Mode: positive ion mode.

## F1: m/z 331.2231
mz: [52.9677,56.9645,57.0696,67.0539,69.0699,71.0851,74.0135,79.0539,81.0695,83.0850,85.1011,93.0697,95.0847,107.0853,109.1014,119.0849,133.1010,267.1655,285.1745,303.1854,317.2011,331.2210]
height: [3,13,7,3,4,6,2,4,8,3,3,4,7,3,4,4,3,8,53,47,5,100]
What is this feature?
Best ion formula, uncertain: C19H32NaO3+. This ion alone may not settle the call. Much of the strong signal is not assigned to this ion. Retention 790 s.

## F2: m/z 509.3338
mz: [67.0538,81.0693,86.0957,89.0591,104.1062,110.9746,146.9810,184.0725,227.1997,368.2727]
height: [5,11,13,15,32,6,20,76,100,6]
ann: ["C5H7+","C6H9+","C5H12N+",null,"C5H14NO+",null,null,"C5H15NO4P+","C14H27O2+",null]
What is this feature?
The ion is C24H50N2O7P+. A better scan would help confirm this. Retention 784 s.
Ranked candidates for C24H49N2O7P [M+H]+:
- CCCCCCCCCCCCCCCC(=O)NC(COP(=O)([O-])OCC[N+](C)(C)C)C(=O)O, p=0.11
- none of these, p=0.89

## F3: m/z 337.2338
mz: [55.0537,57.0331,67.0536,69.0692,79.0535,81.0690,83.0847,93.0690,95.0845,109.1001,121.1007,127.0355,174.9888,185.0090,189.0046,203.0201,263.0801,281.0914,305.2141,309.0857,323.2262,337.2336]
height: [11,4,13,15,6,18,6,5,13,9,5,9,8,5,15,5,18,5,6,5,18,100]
ann: ["C4H7+","C3H5O+","C5H7+","C5H9+","C6H7+","C6H9+","C6H11+","C7H9+","C7H11+","C8H13+","C9H13+",null,null,null,null,null,null,null,null,null,null,"precursor"]
Annotation?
Best ion formula, uncertain: C20H33O4+. Retention 762 s.

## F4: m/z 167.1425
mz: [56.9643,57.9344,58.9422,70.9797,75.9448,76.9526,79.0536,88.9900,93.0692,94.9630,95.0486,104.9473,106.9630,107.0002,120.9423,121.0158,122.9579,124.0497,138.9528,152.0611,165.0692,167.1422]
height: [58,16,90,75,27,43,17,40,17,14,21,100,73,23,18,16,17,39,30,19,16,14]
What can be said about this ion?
Best ion formula, uncertain: C11H19O+. This ion alone may not settle the call. Much of the strong signal is not assigned to this ion. Retention 764 s.

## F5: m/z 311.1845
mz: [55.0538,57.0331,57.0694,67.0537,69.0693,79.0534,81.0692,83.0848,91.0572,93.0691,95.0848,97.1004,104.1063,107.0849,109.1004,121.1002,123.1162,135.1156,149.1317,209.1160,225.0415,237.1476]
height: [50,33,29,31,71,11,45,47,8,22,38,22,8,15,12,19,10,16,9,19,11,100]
ann: ["C4H7+","C3H5O+","C4H9+","C5H7+","C5H9+","C6H7+","C6H9+","C6H11+",null,"C7H9+","C7H11+","C7H13+",null,"C8H11+","C8H13+","C9H13+","C9H15+","C10H15+","C11H17+","C12H17O3+",null,"C14H21O3+ loss of C3H6O2"]
Best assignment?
Best ion formula, uncertain: C17H27O5+. Retention 774 s.

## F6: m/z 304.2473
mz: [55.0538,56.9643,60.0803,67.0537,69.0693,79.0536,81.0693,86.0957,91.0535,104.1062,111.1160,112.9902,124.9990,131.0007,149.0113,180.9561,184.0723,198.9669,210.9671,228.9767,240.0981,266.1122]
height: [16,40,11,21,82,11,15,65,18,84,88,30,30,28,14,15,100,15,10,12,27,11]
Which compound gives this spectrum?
Low-mass fragments fit 111.1160 C8H15+, 104.1062 C5H14NO+, 91.0535 C7H7+, 86.0957 C5H12N+, 81.0693 C6H9+, 79.0536 C6H7+, 69.0693 C5H9+, 67.0537 C5H7+, 60.0803 C3H10N+, 55.0538 C4H7+. Possible markers: 104.1062 (choline), 91.0535 (benzyl or tropylium). No confident formula. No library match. Retention 786 s.

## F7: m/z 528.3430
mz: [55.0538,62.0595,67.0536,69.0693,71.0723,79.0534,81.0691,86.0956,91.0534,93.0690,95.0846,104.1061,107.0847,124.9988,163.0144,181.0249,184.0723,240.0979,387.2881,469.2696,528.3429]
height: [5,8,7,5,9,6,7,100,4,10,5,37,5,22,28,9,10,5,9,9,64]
ann: ["C4H7+","C2H8NO+","C5H7+","C5H9+",null,"C6H7+","C6H9+","C5H12N+","C7H7+","C7H9+","C7H11+","C5H14NO+","C8H11+","C2H6O4P+","C5H8O4P+","C5H10O5P+","C5H15NO4P+","C8H19NO5P+","C25H39O3+","C25H42O6P+ loss of C3H9N","precursor"]
Identity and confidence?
Best ion formula, uncertain: C28H51NO6P+. Class: Glycerophospholipids. Retention 791 s.

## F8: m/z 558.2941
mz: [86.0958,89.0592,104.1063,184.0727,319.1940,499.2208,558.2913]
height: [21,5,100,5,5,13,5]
ann: ["C5H12N+",null,"C5H14NO+",null,null,null,"precursor"]
Best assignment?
Tentatively the lipid LPC 18:2 (C26H50NO7P, [M+K]+). Retention 785 s.

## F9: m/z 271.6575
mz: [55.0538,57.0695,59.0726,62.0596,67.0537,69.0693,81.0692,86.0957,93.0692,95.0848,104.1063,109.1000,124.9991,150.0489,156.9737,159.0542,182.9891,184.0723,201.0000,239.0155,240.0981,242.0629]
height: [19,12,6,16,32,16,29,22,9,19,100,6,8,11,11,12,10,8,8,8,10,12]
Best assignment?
Low-mass fragments fit 69.0693 C5H9+, 67.0537 C5H7+, 62.0596 C2H8NO+, 57.0695 C4H9+, 55.0538 C4H7+. No confident formula. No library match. Retention 784 s.

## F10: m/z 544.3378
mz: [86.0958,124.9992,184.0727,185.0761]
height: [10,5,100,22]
ann: ["C5H12N+","C2H6O4P+","C5H15NO4P+",null]
What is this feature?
Tentatively the lipid LPC 20:4 (C28H50NO7P, [M+H]+). Retention 778 s.

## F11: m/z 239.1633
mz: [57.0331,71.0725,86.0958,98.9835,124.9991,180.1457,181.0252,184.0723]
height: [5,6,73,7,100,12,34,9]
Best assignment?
Low-mass fragments fit 86.0958 C5H12N+, 57.0331 C3H5O+. No confident formula. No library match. Retention 777 s.

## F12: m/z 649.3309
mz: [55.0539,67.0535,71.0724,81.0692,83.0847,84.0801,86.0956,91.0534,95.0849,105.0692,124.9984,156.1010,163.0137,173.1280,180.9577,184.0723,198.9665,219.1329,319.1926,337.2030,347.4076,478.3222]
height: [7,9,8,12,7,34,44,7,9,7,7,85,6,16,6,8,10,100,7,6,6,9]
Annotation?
Low-mass fragments fit 156.1010 C8H14NO2+, 105.0692 C8H9+, 95.0849 C7H11+, 91.0534 C7H7+, 86.0956 C5H12N+, 84.0801 C5H10N+, 83.0847 C6H11+, 81.0692 C6H9+, 67.0535 C5H7+, 55.0539 C4H7+. Possible markers: 84.0801 (lysine or pipecolate immonium). No confident formula. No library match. Retention 763 s.

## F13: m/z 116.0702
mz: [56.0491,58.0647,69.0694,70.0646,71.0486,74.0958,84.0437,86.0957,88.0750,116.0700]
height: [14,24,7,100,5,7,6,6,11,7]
ann: ["C3H6N+ loss of C2H4O2","C3H8N+ loss of C2H2O2",null,"C4H8N+ loss of CH2O2","C4H7O+ loss of CH3NO",null,"C4H6NO+ loss of CH4O",null,"C4H10NO+ loss of CO","precursor"]
Identity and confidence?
[M+H]+ of C5H9NO2; best candidate, uncertain: Proline, O=C(O)C1CCCN1. Class: Carboxylic acids and derivatives. Retention 764 s.
Ranked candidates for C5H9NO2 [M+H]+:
- Proline, O=C(O)C1CCCN1, p=0.69
- none of these, p=0.31

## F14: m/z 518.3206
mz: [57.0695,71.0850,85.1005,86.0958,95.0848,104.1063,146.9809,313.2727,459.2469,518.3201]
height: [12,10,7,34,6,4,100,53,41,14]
ann: ["C4H9+","C5H11+","C6H13+","C5H12N+","C7H11+","C5H14NO+","C2H5NaO4P+",null,null,"precursor"]
Identity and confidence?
Likely the lipid LPC 16:0 (C24H50NO7P, [M+Na]+). Retention 787 s.

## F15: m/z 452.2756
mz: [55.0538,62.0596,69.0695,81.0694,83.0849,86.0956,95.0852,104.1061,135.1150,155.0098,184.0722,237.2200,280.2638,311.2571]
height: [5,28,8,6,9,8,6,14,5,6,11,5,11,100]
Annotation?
The ion is C21H43NO7P+. Retention 780 s.

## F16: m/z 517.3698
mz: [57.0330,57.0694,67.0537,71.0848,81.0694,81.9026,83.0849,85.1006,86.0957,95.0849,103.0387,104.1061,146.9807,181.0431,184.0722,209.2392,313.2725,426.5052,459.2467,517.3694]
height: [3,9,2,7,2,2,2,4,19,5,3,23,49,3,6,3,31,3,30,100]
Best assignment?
Low-mass fragments fit 104.1061 C5H14NO+, 103.0387 C4H7O3+, 95.0849 C7H11+, 86.0957 C5H12N+, 85.1006 C6H13+, 83.0849 C6H11+, 81.0694 C6H9+, 71.0848 C5H11+, 57.0694 C4H9+, 57.0330 C3H5O+. Possible markers: 104.1061 (choline). No confident formula. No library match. Retention 788 s.

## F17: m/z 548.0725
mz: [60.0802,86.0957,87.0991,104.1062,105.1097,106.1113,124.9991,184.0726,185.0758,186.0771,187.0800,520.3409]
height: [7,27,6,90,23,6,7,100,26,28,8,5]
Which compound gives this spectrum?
Low-mass fragments fit 104.1062 C5H14NO+, 86.0957 C5H12N+, 60.0802 C3H10N+. Possible markers: 104.1062 (choline). No confident formula. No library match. Retention 783 s.

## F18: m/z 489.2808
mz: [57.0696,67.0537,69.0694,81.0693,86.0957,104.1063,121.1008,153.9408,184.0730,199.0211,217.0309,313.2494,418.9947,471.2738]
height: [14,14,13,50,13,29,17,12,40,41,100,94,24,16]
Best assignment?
Losses from the precursor: C6H8O6 to 313.2494. Low-mass fragments fit 121.1008 C9H13+, 104.1063 C5H14NO+, 86.0957 C5H12N+, 81.0693 C6H9+, 69.0694 C5H9+, 67.0537 C5H7+, 57.0696 C4H9+. Possible markers: 104.1063 (choline). No confident formula. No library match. Retention 789 s.

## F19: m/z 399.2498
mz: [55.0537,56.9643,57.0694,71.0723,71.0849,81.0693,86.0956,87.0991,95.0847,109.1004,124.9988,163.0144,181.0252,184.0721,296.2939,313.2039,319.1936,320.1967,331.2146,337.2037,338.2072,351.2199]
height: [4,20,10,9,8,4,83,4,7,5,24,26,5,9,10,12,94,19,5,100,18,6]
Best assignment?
Low-mass fragments fit 95.0847 C7H11+, 86.0956 C5H12N+, 71.0849 C5H11+, 57.0694 C4H9+. No confident formula. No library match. Retention 774 s.

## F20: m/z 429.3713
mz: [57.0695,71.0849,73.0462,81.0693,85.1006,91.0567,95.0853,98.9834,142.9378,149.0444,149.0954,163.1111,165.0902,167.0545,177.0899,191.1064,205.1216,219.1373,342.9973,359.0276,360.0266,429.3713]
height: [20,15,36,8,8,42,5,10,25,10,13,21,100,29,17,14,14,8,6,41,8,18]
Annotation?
Best ion formula, uncertain: C29H49O2+. Retention 771 s.

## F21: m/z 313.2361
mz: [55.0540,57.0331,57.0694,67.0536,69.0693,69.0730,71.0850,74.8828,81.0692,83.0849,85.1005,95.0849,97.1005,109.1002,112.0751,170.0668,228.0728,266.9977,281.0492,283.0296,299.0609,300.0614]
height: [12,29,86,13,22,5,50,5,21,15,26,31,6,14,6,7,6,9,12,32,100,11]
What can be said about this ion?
Low-mass fragments fit 112.0751 C6H10NO+, 109.1002 C8H13+, 97.1005 C7H13+, 95.0849 C7H11+, 85.1005 C6H13+, 83.0849 C6H11+, 81.0692 C6H9+, 71.0850 C5H11+, 69.0693 C5H9+, 67.0536 C5H7+, 57.0694 C4H9+, 57.0331 C3H5O+, 55.0540 C4H7+. No confident formula. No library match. Retention 767 s.

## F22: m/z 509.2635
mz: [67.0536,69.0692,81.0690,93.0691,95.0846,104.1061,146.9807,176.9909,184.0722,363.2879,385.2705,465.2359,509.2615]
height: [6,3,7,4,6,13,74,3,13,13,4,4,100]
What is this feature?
Low-mass fragments fit 104.1061 C5H14NO+, 95.0846 C7H11+, 93.0691 C7H9+, 81.0690 C6H9+, 67.0536 C5H7+. Possible markers: 104.1061 (choline). No confident formula. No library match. Retention 791 s.

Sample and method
Organism: Homo sapiens
Mass spectrometer: Orbitrap Fusion Lumos
Material: plasma (NIST SRM 1950)
Extract: cold ethanol protein precipitation
Method: C18 HSS T3, positive mode
Dataset: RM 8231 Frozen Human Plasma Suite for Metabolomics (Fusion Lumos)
